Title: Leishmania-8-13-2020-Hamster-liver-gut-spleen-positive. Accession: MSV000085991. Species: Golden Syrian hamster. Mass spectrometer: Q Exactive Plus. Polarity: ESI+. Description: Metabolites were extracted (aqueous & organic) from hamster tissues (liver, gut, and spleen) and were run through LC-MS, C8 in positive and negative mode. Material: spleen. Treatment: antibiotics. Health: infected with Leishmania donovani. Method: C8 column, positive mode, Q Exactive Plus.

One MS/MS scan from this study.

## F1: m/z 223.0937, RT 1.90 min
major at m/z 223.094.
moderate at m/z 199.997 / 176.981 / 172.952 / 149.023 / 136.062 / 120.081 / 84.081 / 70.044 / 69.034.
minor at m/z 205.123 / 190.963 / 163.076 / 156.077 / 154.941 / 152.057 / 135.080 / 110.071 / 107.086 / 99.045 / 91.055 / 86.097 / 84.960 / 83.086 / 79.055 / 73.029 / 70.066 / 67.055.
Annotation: Small ions: 156.077 C6H10N3O2+, 110.071 C5H8N3+, 107.086 C8H11+, 99.045 C5H7O2+, 83.086 C6H11+, 79.055 C6H7+, 73.029 C3H5O2+, 69.034 C4H5O+, 67.055 C5H7+. Commonly read as 110.071 (histidine immonium), though other structures fit. Formula: undetermined. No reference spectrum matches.
